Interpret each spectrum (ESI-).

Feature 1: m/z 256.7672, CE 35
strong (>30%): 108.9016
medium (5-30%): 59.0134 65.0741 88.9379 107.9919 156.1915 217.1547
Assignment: Likely inorganic or metal-containing ion. This scan alone may not settle the call. (p = 0.78). Elutes at 26 s.

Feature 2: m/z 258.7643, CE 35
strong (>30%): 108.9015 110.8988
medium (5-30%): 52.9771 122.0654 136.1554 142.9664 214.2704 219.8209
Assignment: Likely inorganic or metal-containing ion. (p = 0.65). Elutes at 25 s.

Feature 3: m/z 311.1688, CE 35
strong (>30%): 183.0115 [C8H7O3S- loss of C9H20] 311.1681 [precursor]
medium (5-30%): 59.0134 [C2H3O2-] 128.9589 173.0754 184.0193 [C8H8O3S-•] 259.9608 266.0322 300.7498
Assignment: Best ion formula, uncertain: C17H27O3S-. This scan alone may not settle the call. (p = 0.86). Elutes at 27 s.
Candidates for C17H28O3S [M-H]-, with the chance of each: 4-undecan-3-ylbenzenesulfonic acid, CCCCCCCCC(CC)c1ccc(S(=O)(=O)O)cc1 (0.15); 4-undecylbenzenesulfonic acid, CCCCCCCCCCCc1ccc(S(=O)(=O)O)cc1 (0.09); C11-LAS, CCCCCCC(CCCC)c1ccc(S(=O)(=O)O)cc1 (0.09); 4-undecan-2-ylbenzenesulfonic acid, CCCCCCCCCC(C)c1ccc(S(=O)(=O)O)cc1 (0.03); not listed (0.64)

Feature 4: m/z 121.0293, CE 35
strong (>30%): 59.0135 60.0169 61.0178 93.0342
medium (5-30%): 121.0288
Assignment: C7H5O2-; most likely C7H6O2 as [M-H]-. No structure assigned. Elutes at 25 s.

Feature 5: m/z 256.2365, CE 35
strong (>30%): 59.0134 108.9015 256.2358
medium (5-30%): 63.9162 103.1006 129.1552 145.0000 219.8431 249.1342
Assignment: Composition C16H31O2-; not identified further. The selected precursor is its M+1 isotope peak. The spectrum may be mixed. Elutes at 27 s.

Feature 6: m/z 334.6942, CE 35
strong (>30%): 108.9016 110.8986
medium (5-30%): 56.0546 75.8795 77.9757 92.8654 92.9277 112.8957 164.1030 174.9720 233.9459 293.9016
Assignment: Likely inorganic or metal-containing ion. (p = 0.80). Elutes at 26 s.

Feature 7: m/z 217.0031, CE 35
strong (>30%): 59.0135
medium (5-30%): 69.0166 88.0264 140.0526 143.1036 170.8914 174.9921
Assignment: Losses from the precursor: C2H2O to 174.9921. Ranked ion formulas (unconfirmed): C4H11O6P2-, score 0.20. Elutes at 27 s.

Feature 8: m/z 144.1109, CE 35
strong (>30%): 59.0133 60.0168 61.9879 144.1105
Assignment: Composition C8H15O2-; not identified further. The selected precursor is its M+1 isotope peak. (p = 0.95). Elutes at 26 s.

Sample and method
Source: Vibrio cholerae
Acquired on: Thermo Fusion Orbitrap
Sample: method: hilic neg; strain: N16961 background; genotype: wild type; material: bacterial cells; sample source: Bacterial origin
Project: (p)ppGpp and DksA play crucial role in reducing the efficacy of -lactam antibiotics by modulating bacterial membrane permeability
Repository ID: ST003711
